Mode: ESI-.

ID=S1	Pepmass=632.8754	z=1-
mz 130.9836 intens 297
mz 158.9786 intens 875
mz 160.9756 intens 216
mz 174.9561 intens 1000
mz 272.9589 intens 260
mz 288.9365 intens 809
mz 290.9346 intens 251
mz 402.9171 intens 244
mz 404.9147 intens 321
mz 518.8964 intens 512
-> Reads as inorganic or metal-containing ion. (p = 0.65). Eluted at 0.7 min. Collision energy 30.

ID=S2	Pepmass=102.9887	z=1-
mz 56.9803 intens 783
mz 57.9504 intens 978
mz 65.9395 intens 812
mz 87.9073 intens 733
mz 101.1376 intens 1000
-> Reads as inorganic or metal-containing ion. (p = 0.65). Eluted at 0.7 min. Collision energy 30.

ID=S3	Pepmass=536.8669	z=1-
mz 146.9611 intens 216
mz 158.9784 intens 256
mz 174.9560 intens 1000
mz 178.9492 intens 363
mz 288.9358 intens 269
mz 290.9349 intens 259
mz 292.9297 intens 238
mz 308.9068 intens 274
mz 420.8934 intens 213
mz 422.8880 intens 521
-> Reads as inorganic or metal-containing ion. (p = 0.80). Eluted at 0.7 min. Collision energy 30.

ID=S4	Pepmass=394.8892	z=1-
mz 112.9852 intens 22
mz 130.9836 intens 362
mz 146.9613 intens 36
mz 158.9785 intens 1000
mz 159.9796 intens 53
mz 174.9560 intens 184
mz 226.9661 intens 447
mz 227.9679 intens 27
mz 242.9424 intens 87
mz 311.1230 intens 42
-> Reads as inorganic or metal-containing ion. (p = 0.80). Eluted at 0.7 min. Collision energy 30.

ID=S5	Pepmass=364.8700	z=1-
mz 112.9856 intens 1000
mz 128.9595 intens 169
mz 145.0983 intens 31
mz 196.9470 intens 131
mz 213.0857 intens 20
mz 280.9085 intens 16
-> Reads as inorganic or metal-containing ion. This scan alone may not settle the call. (p = 0.74). Eluted at 0.7 min. Collision energy 30.

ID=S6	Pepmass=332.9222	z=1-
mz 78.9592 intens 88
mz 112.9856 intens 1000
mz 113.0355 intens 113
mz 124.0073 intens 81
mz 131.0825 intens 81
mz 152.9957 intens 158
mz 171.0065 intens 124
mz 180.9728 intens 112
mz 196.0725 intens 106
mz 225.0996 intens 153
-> Reads as salt cluster ion (C5HO6F6NaK-). This scan alone may not settle the call. (p = 0.94). Eluted at 0.8 min. Collision energy 30.

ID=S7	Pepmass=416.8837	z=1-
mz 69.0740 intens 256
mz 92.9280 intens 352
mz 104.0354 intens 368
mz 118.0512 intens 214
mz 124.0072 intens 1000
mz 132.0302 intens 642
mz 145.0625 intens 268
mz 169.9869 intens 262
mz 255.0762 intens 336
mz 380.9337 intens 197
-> Reads as salt cluster ion (C6H6O12Na3K2-). This scan alone may not settle the call. (p = 0.87) The spectrum may be mixed. Eluted at 0.8 min. Collision energy 30.

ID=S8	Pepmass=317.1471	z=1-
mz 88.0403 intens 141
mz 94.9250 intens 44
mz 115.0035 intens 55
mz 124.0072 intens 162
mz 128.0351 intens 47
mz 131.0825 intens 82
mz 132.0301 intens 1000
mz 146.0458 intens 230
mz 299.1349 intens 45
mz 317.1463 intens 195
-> Ion formula probably C12H21N4O6-. Class: Carboxylic acids and derivatives. (p = 0.72). Eluted at 0.8 min. Collision energy 30.
Peak assignments: 317.1463 C12H21N4O6- precursor; 299.1349 C12H19N4O5- loss of H2O; 146.0458 C5H8NO4-; 132.0301 C4H6NO4-; 131.0825 C5H11N2O2-; 128.0351 C5H6NO3-; 115.0035 C4H3O4-; 88.0403 C3H6NO2-

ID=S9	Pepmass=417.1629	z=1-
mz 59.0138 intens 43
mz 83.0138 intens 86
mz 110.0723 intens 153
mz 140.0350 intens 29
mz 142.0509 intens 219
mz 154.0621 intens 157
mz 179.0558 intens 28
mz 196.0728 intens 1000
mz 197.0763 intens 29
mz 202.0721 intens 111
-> Ranked ion formulas (unconfirmed): C16H25N4O9- (94% of fragment height). If right, neutral C16H26N4O9, [M-H]-. Under C16H25N4O9-: assigned ions: 202.0721 C8H12NO5-, 196.0728 C8H10N3O3-, 154.0621 C6H8N3O2-, 142.0509 C6H8NO3-, 110.0723 C5H8N3-, 83.0138 C4H3O2-, 59.0138 C2H3O2-. Eluted at 0.8 min. Collision energy 30.

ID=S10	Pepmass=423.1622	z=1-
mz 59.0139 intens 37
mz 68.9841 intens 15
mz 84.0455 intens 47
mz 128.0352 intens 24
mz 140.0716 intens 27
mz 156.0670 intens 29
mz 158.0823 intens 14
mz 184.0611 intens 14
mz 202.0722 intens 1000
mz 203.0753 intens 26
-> Ion formula probably C16H27N2O11-. (p = 0.65). Eluted at 0.9 min. Collision energy 30.
Candidates for C16H28N2O11 [M-H]-, with the chance of each: NAGOS-2, CC(=O)NC1C(O)OC(CO)C(OC2OC(CO)C(O)C(O)C2NC(C)=O)C1O, p=22%; CC(=O)NC1C(O)OC(COC2OC(CO)C(O)C(O)C2NC(C)=O)C(O)C1O, p=12%; GlcpNAc-(1->3)-GalpNAc, CC(=O)NC1C(OC2C(O)C(CO)OC(O)C2NC(C)=O)OC(CO)C(O)C1O, p=4%; something else, p=62%
Peak assignments: 202.0722 C8H12NO5-; 84.0455 C4H6NO-

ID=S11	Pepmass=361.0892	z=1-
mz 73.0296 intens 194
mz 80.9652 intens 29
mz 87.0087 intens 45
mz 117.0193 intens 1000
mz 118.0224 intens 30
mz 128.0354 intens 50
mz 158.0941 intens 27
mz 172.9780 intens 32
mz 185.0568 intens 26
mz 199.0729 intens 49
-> Ion formula probably C13H17N2O10-. (p = 0.58). Eluted at 0.9 min. Collision energy 30.
Peak assignments: 199.0729 C8H11N2O4-; 128.0354 C5H6NO3-; 117.0193 C4H5O4-; 87.0087 C3H3O3-; 73.0296 C3H5O2-

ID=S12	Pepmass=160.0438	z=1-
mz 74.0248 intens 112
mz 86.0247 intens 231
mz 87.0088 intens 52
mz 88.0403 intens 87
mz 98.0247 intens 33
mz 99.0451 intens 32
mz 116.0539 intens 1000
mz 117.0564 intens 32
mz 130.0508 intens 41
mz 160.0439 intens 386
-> Mass differences fit CO2 to 116.0539. Eluted at 1.3 min. Collision energy 30.

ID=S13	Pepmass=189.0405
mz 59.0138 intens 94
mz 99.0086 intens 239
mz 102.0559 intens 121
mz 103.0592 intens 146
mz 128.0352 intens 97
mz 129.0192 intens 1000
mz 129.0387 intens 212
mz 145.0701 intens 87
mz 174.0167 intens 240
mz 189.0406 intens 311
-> Ion formula C7H9O6-; adduct and structure open. This scan alone may not settle the call. (p = 0.96). Eluted at 1.3 min. Collision energy 30.
Peak assignments: 189.0406 C7H9O6- precursor; 174.0167 C6H6O6-•; 129.0192 C5H5O4- loss of C2H4O2; 99.0086 C4H3O3- loss of C3H6O3; 59.0138 C2H3O2-

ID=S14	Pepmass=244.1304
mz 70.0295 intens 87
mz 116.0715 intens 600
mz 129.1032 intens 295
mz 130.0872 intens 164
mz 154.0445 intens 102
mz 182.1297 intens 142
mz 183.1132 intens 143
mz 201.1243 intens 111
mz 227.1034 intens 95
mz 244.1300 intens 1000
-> Tentatively Glutaminyl-Valine, CC(C)C(NC(=O)C(N)CCC(N)=O)C(=O)O or a related isomer (C10H19N3O4, [M-H]-). (p = 0.52). Eluted at 1.4 min. Collision energy 30.
Candidates for C10H19N3O4 [M-H]-, with the chance of each: Glutaminyl-Valine, CC(C)C(NC(=O)C(N)CCC(N)=O)C(=O)O, p=40%; something else, p=60%
Peak assignments: 244.1300 C10H18N3O4- precursor; 227.1034 C10H15N2O4- loss of NH3; 201.1243 C9H17N2O3- loss of HNCO; 183.1132 C9H15N2O2- loss of CH3NO2; 182.1297 C9H16N3O- loss of CH2O3; 130.0872 C6H12NO2-; 129.1032 C6H13N2O-; 116.0715 C5H10NO2-; 70.0295 C3H4NO-

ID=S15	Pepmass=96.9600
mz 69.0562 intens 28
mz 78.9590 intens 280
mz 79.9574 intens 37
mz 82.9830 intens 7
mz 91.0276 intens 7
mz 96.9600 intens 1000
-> Reads as inorganic or metal-containing ion. (p = 0.65). Eluted at 1.5 min. Collision energy 30.

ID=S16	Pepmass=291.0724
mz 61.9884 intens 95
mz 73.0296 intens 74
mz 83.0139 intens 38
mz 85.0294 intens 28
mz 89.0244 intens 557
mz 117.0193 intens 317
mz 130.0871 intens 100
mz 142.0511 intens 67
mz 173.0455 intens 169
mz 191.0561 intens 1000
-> C11H15O9-; most likely C11H16O9 as [M-H]-. No structure assigned. (p = 0.76). Eluted at 1.5 min. Collision energy 30.
Candidates for C11H16O9 [M-H]-, with the chance of each: O=C(O)CCC(=O)OC1CC(O)(C(=O)O)CC(O)C1O (in silico), p=17%; CC(=O)C(OCC(O)COC(C(C)=O)C(=O)O)C(=O)O, p=3%; something else, p=80%
Peak assignments: 191.0561 C7H11O6-; 173.0455 C7H9O5-; 117.0193 C4H5O4-; 89.0244 C3H5O3-; 73.0296 C3H5O2-

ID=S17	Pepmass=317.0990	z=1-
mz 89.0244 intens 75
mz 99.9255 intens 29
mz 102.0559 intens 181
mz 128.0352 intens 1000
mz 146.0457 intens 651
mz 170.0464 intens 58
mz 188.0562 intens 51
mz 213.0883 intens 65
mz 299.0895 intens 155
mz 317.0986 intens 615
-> C12H17N2O8-; most likely C12H18N2O8 as [M-H]-. No structure assigned. Class: Carboxylic acids and derivatives. This scan alone may not settle the call. (p = 0.92). Eluted at 1.5 min. Collision energy 30.
Candidates for C12H18N2O8 [M-H]-, with the chance of each: CC(=O)NC(CCC(=O)NC(CCC(=O)O)C(=O)O)C(=O)O (in silico), p=12%; CC(=O)NC(CCC(=O)O)C(=O)NC(CCC(=O)O)C(=O)O, p=8%; something else, p=80%
Peak assignments: 317.0986 C12H17N2O8- precursor; 299.0895 C12H15N2O7- loss of H2O; 213.0883 C9H13N2O4-; 188.0562 C7H10NO5-; 170.0464 C7H8NO4-; 146.0457 C5H8NO4-; 128.0352 C5H6NO3-; 102.0559 C4H8NO2-; 89.0244 C3H5O3-

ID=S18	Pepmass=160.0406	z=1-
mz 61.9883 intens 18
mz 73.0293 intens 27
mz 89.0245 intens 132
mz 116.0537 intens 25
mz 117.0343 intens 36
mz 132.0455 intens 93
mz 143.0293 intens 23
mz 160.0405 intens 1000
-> Mass differences fit CO to 132.0455, HNCO to 117.0343. Eluted at 3.9 min. Collision energy 30.

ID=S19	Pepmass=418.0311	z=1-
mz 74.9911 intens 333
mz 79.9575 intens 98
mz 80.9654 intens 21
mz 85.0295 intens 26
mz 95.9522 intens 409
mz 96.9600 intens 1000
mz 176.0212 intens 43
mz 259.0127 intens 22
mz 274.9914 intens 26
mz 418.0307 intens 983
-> [M-H]- of C12H21NO9S3, probably CSC=CCCC(=NOS(=O)(=O)O)SC1OC(CO)C(O)C(O)C1O. Class: Organooxygen compounds. (p = 0.80). Eluted at 4.5 min. Collision energy 30.
Candidates for C12H21NO9S3 [M-H]-, with the chance of each: CSC=CCCC(=NOS(=O)(=O)O)SC1OC(CO)C(O)C(O)C1O, p=80%; something else, p=20%
Peak assignments: 418.0307 C12H20NO9S3- precursor; 176.0212 C6H10NOS2-; 96.9600 HO4S- hydrogen sulfate; 74.9911 C2H3OS-

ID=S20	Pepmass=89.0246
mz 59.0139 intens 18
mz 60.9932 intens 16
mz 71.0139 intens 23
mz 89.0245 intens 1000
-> C3H5O3-; most likely C3H6O3 as [M-H]-. No structure assigned. (p = 0.87). Eluted at 4.8 min. Collision energy 30.
Candidates for C3H6O3 [M-H]-, with the chance of each: 3-hydroxypropionic acid, O=C(O)CCO, p=24%; Dihydroxyacetone, O=C(CO)CO, p=14%; oxetane-2,2-diol, OC1(O)CCO1, p=3%; something else, p=59%
Peak assignments: 89.0245 C3H5O3- precursor; 71.0139 C3H3O2- loss of H2O; 60.9932 CHO3- loss of C2H4; 59.0139 C2H3O2- loss of CH2O

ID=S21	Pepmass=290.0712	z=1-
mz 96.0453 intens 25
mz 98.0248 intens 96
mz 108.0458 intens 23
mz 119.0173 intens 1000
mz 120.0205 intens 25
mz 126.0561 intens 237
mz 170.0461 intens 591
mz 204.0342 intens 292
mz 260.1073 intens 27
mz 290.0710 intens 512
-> Ranked ion formulas (unconfirmed): C11H16NO6S- (82% of fragment height). If right, neutral C11H17NO6S, [M-H]-. Under C11H16NO6S-: fragment formulas: 204.0342 C7H10NO4S-, 170.0461 C7H8NO4-, 126.0561 C6H8NO2-, 119.0173 C4H7O2S-, 98.0248 C4H4NO2-. Eluted at 5.2 min. Collision energy 30.

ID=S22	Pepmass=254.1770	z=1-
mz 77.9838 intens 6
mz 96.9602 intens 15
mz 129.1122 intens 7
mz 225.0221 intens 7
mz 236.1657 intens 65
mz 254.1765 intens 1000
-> Ion formula probably C14H24NO3-. (p = 0.63). Eluted at 5.5 min. Collision energy 30.
Peak assignments: 254.1765 C14H24NO3- precursor; 236.1657 C14H22NO2- loss of H2O

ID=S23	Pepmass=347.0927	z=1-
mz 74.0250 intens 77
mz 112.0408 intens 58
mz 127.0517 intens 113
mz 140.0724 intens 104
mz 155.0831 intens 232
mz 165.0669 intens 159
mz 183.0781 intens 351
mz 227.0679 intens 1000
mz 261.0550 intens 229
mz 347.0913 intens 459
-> Ranked ion formulas (unconfirmed): C13H19N2O7S- (94% of fragment height). If right, neutral C13H20N2O7S, [M-H]-. Under C13H19N2O7S-: fragments: 261.0550 C9H13N2O5S-, 227.0679 C9H11N2O5-, 183.0781 C8H11N2O3-, 165.0669 C8H9N2O2-, 155.0831 C7H11N2O2-, 140.0724 C7H10NO2-, 127.0517 C5H7N2O2-, 112.0408 C5H6NO2-, 74.0250 C2H4NO2-. Eluted at 5.5 min. Collision energy 30.

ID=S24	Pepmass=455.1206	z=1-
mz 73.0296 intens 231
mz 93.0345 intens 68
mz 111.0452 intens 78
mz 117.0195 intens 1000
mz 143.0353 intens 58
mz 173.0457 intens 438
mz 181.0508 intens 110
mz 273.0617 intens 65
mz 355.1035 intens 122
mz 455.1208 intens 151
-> Ion formula probably C20H23O12-. (p = 0.79). Eluted at 5.5 min. Collision energy 30.
Peak assignments: 455.1208 C20H23O12- precursor; 355.1035 C16H19O9-; 273.0617 C11H13O8-; 181.0508 C9H9O4-; 173.0457 C7H9O5-; 143.0353 C6H7O4-; 117.0195 C4H5O4-; 111.0452 C6H7O2-; 93.0345 C6H5O-; 73.0296 C3H5O2-

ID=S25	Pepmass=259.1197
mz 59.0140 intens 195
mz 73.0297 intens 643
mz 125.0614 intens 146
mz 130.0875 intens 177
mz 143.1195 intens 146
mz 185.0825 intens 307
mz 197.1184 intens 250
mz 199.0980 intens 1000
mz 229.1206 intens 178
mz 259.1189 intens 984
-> Ion formula probably C12H19O6-. (p = 0.74). Eluted at 5.7 min. Collision energy 30.
Peak assignments: 259.1189 C12H19O6- precursor; 199.0980 C10H15O4- loss of C2H4O2; 197.1184 C11H17O3- loss of CH2O3; 185.0825 C9H13O4- loss of C3H6O2; 125.0614 C7H9O2-; 73.0297 C3H5O2-; 59.0140 C2H3O2-

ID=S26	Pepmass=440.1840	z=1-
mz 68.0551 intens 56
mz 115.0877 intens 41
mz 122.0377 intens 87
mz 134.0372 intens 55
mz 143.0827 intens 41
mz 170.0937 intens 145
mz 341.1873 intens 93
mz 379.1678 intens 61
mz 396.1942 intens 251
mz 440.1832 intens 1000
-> Ion formula probably C23H26N3O6-. (p = 0.51). Eluted at 5.7 min. Collision energy 30.
Peak assignments: 440.1832 C23H26N3O6- precursor; 396.1942 C22H26N3O4- loss of CO2; 379.1678 C22H23N2O4- loss of CH3NO2; 341.1873 C20H25N2O3- loss of C3HNO3; 170.0937 C7H12N3O2-; 143.0827 C6H11N2O2-; 134.0372 C8H6O2-•; 122.0377 C7H6O2-•; 115.0877 C5H11N2O-

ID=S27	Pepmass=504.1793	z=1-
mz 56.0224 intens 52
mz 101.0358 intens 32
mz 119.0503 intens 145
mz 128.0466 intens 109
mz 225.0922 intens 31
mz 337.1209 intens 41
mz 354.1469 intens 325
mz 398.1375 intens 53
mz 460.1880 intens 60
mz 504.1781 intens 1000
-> Mass differences fit CO2 to 460.1880. Eluted at 5.9 min. Collision energy 30.

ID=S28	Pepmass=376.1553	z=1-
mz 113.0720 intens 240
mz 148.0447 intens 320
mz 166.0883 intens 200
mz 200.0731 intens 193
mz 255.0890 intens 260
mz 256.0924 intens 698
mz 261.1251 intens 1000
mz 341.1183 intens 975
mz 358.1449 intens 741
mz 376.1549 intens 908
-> Ion formula probably C15H26N3O6S-. (p = 0.67). Eluted at 5.9 min. Collision energy 30.
Candidates for C15H27N3O6S [M-H]-, with the chance of each: Asp-Met-Ile, CCC(C)C(NC(=O)C(CCSC)NC(=O)C(N)CC(=O)O)C(=O)O, p=10%; Asp-Leu-Met, CSCCC(NC(=O)C(CC(C)C)NC(=O)C(N)CC(=O)O)C(=O)O, p=5%; Asp-Ile-Met, CCC(C)C(NC(=O)C(N)CC(=O)O)C(=O)NC(CCSC)C(=O)O, p=4%; something else, p=81%
Peak assignments: 376.1549 C15H26N3O6S- precursor; 358.1449 C15H24N3O5S- loss of H2O; 341.1183 C15H21N2O5S- loss of H2O + NH3; 261.1251 C14H17N2O3-; 256.0924 C14H14N3S-; 148.0447 C5H10NO2S-; 113.0720 C5H9N2O-

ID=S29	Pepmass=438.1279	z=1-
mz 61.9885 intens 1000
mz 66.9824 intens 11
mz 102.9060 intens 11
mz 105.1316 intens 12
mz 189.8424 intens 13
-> Ranked ion formulas (unconfirmed): C16H24NO13- (70% of fragment height). Eluted at 5.9 min. Collision energy 30.

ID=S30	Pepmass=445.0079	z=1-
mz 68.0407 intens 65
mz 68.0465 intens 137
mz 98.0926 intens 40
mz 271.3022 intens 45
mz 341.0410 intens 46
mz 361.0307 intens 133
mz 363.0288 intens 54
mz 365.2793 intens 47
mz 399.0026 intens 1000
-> Ion formula probably C16H13O13S-. This ion alone may not settle the call. (p = 0.81). Eluted at 6.2 min. Collision energy 30.
Peak assignments: 399.0026 C15H11O11S- loss of CH2O2

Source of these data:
Mass spectrometer: Thermo Scientific Q Exactive Plus
